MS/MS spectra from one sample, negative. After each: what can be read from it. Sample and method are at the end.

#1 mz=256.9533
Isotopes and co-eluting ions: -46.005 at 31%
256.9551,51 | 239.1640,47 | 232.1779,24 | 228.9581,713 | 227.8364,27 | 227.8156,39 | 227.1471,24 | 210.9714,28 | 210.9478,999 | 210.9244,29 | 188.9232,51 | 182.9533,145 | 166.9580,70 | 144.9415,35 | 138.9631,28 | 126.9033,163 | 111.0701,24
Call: Likely inorganic or metal-containing ion. Observed at 21.4 min. Collision energy 25.

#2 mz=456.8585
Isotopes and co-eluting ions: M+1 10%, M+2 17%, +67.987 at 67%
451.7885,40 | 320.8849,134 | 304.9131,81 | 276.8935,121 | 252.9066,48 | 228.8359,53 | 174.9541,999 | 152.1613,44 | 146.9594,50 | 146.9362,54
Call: Likely inorganic or metal-containing ion. Observed at 21.4 min. Collision energy 25.

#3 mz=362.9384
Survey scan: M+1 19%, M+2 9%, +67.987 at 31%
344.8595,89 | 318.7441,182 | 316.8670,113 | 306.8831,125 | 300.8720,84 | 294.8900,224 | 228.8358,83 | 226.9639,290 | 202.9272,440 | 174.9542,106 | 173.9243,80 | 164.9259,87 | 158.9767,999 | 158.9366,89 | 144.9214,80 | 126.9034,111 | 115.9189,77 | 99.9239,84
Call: Likely inorganic or metal-containing ion. Observed at 21.4 min. Collision energy 25.

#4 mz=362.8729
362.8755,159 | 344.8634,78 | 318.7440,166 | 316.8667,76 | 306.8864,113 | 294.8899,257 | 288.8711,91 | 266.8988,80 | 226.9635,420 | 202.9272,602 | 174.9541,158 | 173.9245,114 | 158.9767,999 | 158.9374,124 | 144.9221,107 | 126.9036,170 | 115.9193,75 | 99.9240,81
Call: Likely inorganic or metal-containing ion. The spectrum may be mixed. Observed at 21.4 min. Collision energy 25.

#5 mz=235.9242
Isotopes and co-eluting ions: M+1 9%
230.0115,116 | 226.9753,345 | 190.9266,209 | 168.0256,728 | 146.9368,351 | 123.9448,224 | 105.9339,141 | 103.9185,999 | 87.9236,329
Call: Likely inorganic or metal-containing ion. Observed at 21.4 min. Collision energy 25.

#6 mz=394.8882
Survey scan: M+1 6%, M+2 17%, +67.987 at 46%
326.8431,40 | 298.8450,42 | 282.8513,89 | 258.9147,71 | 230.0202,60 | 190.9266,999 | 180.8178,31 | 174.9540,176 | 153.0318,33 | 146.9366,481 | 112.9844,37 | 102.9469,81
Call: Likely inorganic or metal-containing ion. Observed at 21.4 min. Collision energy 25.

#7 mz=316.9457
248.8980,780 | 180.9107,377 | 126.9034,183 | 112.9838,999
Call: Likely inorganic or metal-containing ion. The spectrum may be mixed. Observed at 21.4 min. Collision energy 25.

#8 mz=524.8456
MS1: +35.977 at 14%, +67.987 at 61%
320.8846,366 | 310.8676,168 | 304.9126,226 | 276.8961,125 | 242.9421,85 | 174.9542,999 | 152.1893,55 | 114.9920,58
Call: Likely inorganic or metal-containing ion. Observed at 21.4 min. Collision energy 25.

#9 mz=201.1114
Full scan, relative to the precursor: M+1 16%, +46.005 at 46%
201.1114,999 "C10H17O4- precursor" | 183.1008,163 "C10H15O3- (H2O lost)" | 183.0651,37 | 157.1210,24 | 157.0857,91 "C8H13O3- (C2H4O lost)" | 139.1111,360 "C9H15O- (CH2O3 lost)" | 139.0748,56 "C8H11O2- (C2H6O2 lost)" | 132.9772,23 | 112.9378,101 | 111.0799,29 "C7H11O- (C3H6O3 lost)" | 110.9297,23 | 97.0278,48 "C5H5O2- (C5H12O2 lost)" | 84.9527,22
Call: Tentative composition C10H17O4-. Observed at 21.4 min. Collision energy 25.

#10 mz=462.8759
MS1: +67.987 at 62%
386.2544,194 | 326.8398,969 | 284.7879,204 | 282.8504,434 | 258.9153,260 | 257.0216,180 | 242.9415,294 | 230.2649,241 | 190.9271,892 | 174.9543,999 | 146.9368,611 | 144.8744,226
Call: Likely inorganic or metal-containing ion. Observed at 21.4 min. Collision energy 25.

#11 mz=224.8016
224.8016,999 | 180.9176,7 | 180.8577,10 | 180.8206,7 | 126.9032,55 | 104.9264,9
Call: Likely inorganic or metal-containing ion. Observed at 21.4 min. Collision energy 25.

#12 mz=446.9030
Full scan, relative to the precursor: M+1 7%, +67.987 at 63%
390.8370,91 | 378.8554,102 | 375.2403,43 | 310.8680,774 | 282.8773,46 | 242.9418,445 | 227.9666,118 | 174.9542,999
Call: Likely inorganic or metal-containing ion. Observed at 21.4 min. Collision energy 25.

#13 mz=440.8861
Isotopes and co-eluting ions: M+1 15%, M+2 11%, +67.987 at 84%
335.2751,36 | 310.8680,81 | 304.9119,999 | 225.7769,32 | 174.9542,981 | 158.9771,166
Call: Likely inorganic or metal-containing ion. This scan alone may not settle the call. Observed at 21.4 min. Collision energy 25.

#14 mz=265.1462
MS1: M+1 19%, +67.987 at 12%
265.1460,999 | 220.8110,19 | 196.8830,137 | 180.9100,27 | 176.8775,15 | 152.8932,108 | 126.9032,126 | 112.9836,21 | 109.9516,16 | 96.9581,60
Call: Likely inorganic or metal-containing ion. Observed at 21.4 min. Collision energy 25.

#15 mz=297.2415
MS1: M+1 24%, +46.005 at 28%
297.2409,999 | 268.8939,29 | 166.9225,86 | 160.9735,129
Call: Tentative composition C18H33O3-. Observed at 21.4 min. Collision energy 25.

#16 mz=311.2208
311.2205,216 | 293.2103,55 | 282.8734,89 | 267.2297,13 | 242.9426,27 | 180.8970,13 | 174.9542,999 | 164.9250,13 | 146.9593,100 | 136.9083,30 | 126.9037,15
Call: Tentative composition C18H31O4-. Much of the strong signal is not assigned to this ion. The spectrum may be mixed. Observed at 21.4 min. Collision energy 25.

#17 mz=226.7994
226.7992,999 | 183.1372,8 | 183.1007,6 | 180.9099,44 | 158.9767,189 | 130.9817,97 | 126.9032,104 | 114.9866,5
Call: Likely inorganic or metal-containing ion. Observed at 21.4 min. Collision energy 25.

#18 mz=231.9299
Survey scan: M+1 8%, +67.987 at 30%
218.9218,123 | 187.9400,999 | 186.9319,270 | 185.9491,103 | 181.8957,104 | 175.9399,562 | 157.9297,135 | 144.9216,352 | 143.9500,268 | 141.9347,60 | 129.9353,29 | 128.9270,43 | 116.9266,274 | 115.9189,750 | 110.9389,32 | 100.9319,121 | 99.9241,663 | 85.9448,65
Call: Likely inorganic or metal-containing ion. Observed at 21.4 min. Collision energy 25.

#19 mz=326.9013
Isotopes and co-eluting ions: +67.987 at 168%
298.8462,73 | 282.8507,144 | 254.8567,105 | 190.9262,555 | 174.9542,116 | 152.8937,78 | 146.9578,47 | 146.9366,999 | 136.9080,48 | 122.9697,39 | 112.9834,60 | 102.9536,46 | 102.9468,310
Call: Likely inorganic or metal-containing ion. Observed at 21.4 min. Collision energy 25.

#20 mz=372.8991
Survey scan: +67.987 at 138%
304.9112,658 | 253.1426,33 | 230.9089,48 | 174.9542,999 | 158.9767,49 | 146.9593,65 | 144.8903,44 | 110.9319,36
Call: Likely inorganic or metal-containing ion. Observed at 21.5 min. Collision energy 25.

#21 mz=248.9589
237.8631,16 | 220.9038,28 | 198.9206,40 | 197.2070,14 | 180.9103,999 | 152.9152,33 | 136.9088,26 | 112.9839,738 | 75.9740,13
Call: Likely inorganic or metal-containing ion. The spectrum may be mixed. Observed at 21.5 min. Collision energy 25.

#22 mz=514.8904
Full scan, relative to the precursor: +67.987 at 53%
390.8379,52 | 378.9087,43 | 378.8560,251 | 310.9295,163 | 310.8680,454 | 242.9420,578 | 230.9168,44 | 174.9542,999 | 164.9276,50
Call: Likely inorganic or metal-containing ion. Observed at 21.5 min. Collision energy 25.

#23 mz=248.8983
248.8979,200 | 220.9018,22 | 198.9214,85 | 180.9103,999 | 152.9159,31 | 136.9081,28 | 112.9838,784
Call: Likely inorganic or metal-containing ion. The spectrum may be mixed. Observed at 21.5 min. Collision energy 25.

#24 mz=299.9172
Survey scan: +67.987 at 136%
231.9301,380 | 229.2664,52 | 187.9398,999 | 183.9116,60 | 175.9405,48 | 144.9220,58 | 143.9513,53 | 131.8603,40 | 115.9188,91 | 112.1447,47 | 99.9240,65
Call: Likely inorganic or metal-containing ion. Observed at 21.5 min. Collision energy 25.

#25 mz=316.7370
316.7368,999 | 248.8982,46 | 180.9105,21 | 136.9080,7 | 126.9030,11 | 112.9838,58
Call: Likely inorganic or metal-containing ion. Observed at 21.5 min. Collision energy 25.

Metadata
Source: Mus musculus
Acquired on: Thermo Q Exactive Plus Orbitrap
Preparation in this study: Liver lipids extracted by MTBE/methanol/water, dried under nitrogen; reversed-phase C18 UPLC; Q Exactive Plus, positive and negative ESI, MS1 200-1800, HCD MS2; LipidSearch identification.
Material: liver
Genotype: LBP overexpression knock-in (LBP KI/KI)
Method: negative mode, reversed phase C18
Treatment: high-fat diet
Time: 16 weeks
Dataset: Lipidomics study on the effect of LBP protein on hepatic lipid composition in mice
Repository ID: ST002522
